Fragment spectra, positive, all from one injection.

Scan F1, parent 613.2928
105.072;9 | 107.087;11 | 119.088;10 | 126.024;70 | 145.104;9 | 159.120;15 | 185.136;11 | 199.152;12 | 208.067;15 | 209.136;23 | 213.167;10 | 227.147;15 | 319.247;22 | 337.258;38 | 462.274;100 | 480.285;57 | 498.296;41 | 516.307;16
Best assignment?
No annotation. RT 380 s.

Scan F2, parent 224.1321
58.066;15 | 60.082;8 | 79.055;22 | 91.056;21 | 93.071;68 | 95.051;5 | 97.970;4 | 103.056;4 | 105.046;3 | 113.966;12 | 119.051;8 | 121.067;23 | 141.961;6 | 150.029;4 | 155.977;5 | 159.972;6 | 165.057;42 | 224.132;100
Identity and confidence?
Losses from the precursor: C3H9N to 165.057. Low-mass fragments fit 60.082 C3H10N+, 58.066 C3H8N+. RT 381 s.

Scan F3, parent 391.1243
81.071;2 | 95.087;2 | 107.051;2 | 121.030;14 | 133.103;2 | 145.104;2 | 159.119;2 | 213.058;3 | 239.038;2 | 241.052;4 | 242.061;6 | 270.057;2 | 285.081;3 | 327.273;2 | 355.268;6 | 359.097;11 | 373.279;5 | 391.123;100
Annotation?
Losses from the precursor: CH4O to 359.097. Low-mass fragments fit 81.071 C6H9+. RT 381 s.

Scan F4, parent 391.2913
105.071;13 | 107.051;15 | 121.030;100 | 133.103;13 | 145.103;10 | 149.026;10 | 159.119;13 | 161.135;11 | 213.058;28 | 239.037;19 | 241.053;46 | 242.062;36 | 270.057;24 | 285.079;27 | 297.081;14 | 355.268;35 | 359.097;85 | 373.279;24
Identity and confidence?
Losses from the precursor: H2O to 373.279, 2 H2O to 355.268. RT 381 s.

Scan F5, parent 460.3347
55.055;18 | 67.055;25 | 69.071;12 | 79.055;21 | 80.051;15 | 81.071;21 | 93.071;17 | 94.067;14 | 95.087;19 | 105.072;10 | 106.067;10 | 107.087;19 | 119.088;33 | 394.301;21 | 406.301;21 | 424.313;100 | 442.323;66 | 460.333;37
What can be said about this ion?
Losses from the precursor: H2O to 442.323, 2 H2O to 424.313, 3 H2O to 406.301. Low-mass fragments fit 81.071 C6H9+, 79.055 C6H7+, 69.071 C5H9+, 67.055 C5H7+, 55.055 C4H7+. RT 382 s.

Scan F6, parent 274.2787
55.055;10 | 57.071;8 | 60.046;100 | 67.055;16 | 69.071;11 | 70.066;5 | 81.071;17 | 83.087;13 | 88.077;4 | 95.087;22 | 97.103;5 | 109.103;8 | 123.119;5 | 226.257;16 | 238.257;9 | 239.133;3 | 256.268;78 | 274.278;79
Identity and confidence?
Losses from the precursor: H2O to 256.268. Low-mass fragments fit 69.071 C5H9+, 67.055 C5H7+, 60.046 C2H6NO+, 57.071 C4H9+, 55.055 C4H7+. RT 383 s.

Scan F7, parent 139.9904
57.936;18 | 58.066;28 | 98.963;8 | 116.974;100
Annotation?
Likely inorganic or metal-containing ion. (p = 0.80). RT 383 s.

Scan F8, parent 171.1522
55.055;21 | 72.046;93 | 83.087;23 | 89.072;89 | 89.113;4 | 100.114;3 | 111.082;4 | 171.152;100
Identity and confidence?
Low-mass fragments fit 72.046 C3H6NO+, 55.055 C4H7+. RT 383 s.

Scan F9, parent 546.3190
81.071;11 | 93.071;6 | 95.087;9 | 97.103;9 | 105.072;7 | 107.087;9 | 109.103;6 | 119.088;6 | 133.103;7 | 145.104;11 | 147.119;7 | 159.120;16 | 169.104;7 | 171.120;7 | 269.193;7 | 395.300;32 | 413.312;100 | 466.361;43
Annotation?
Losses from the precursor: SO3 to 466.361. RT 383 s.

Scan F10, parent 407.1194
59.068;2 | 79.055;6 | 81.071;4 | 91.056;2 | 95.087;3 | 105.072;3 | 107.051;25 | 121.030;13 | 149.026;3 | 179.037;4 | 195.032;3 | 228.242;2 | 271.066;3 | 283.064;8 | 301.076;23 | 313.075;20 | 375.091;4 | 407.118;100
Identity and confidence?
Losses from the precursor: CH4O to 375.091. Low-mass fragments fit 79.055 C6H7+. RT 383 s.

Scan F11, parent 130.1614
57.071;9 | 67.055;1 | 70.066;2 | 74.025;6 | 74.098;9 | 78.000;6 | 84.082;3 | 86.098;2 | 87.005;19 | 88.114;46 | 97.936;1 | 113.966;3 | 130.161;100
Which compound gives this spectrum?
Losses from the precursor: C3H6 to 88.114, C4H8 to 74.098. Low-mass fragments fit 74.098 C4H12N+, 57.071 C4H9+. RT 383 s.

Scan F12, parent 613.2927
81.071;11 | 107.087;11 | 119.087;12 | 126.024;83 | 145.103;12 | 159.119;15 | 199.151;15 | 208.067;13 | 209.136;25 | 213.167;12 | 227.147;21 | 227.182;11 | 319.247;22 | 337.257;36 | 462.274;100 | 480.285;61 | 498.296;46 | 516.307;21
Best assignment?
No confident match or formula. RT 384 s.

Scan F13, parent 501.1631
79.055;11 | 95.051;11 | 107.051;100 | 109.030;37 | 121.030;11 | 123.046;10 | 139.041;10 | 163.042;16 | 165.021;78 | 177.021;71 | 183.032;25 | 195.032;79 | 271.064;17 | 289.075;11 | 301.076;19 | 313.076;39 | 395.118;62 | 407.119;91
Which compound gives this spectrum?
Low-mass fragments fit 79.055 C6H7+. RT 384 s.

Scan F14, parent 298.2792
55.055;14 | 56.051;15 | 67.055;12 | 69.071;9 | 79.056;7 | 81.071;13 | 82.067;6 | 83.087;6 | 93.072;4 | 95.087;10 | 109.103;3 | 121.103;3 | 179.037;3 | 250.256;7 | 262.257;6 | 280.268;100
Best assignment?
Losses from the precursor: H2O to 280.268. Low-mass fragments fit 69.071 C5H9+, 67.055 C5H7+, 56.051 C3H6N+, 55.055 C4H7+. RT 385 s.

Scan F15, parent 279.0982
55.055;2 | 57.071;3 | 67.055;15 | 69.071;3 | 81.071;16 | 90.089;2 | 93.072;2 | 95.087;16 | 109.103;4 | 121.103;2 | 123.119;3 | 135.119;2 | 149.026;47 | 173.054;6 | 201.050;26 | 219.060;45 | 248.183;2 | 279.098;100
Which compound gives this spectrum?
Losses from the precursor: C6H6 to 201.050. Low-mass fragments fit 69.071 C5H9+, 67.055 C5H7+, 57.071 C4H9+. RT 385 s.

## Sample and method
Species: Mus musculus
Acquired on: Q Exactive
Data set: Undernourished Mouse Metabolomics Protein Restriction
